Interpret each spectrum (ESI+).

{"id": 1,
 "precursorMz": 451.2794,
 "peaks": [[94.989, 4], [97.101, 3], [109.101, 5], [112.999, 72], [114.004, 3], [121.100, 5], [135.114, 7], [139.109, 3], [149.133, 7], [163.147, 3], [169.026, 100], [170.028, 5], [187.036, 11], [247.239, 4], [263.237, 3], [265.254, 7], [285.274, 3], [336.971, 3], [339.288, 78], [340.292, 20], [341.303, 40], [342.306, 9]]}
Tentatively CCCCCCCCC=CCCCCCCCC(=O)OCC(O)COP(=O)(O)OC or a related isomer (C22H43O7P, [M+H]+). Likely class: Glycerophospholipids. Estimated probability 0.50. RT = 10.3 min.
Chance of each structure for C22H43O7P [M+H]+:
- CCCCCCCCC=CCCCCCCCC(=O)OCC(O)COP(=O)(O)OC (0.50)
- CCCCCCCCC=CCCCCCCCC(=O)OC(CO)COP(=O)(O)OC (0.08)
- none of these (0.42)
Peak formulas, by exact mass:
- 109.101 = C8H13+
- 112.999 = CH6O4P+
- 121.100 = C9H13+
- 149.133 = C11H17+
- 169.026 = C4H10O5P+
- 187.036 = C4H12O6P+
- 339.288 = C21H39O3+ (CH5O4P lost)
- 341.303 = C21H41O3+ (CH3O4P lost)

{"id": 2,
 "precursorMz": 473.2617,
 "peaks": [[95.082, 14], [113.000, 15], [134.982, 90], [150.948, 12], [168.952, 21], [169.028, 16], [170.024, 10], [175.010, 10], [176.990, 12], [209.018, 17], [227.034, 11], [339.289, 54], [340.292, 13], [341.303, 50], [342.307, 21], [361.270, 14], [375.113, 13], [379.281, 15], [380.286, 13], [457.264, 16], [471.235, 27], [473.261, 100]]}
C22H43NaO7P+; most likely C22H43O7P as [M+Na]+. No structure assigned. A better scan would help confirm this. Estimated probability 0.88. RT = 10.3 min.
Chance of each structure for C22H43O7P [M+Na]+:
- CCCCCCCCC=CCCCCCCCC(=O)OCC(O)COP(=O)(O)OC (0.45)
- CCCCCCCCC=CCCCCCCCC(=O)OC(CO)COP(=O)(O)OC (0.05)
- (2-methoxy-3-phosphonooxypropyl) (Z)-octadec-9-enoate, CCCCCCCCC=CCCCCCCCC(=O)OCC(COP(=O)(O)O)OC (0.03)
- none of these (0.47)
Peak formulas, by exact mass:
- 134.982 = CH5NaO4P+
- 168.952 = C2H2O7P+
- 339.289 = C21H39O3+ (CH4NaO4P lost)
- 341.303 = C21H41O3+ (CH2NaO4P lost)
- 361.270 = C21H38NaO3+ (CH5O4P lost)
- 379.281 = C21H40NaO4+ (CH3O3P lost)
- 473.261 = C22H43NaO7P+ precursor

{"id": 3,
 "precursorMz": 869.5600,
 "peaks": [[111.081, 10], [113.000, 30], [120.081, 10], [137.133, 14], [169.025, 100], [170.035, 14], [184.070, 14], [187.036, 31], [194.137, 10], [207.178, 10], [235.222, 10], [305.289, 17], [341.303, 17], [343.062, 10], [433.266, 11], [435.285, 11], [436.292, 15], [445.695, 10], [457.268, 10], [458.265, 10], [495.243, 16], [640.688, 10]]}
Best ion formula, uncertain: C44H87O12P2+. This ion alone may not settle the call. Estimated probability 0.63. RT = 10.3 min.
Peak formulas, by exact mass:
- 111.081 = C7H11O+
- 113.000 = CH6O4P+
- 169.025 = C4H10O5P+
- 187.036 = C4H12O6P+
- 341.303 = C21H41O3+

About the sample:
Organism: Homo sapiens
Instrument: maXis
Preparation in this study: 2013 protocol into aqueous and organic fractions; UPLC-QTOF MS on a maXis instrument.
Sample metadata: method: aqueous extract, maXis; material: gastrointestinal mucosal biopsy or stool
Project: Human dataset
Tags: Human, Gastrointestinal tract
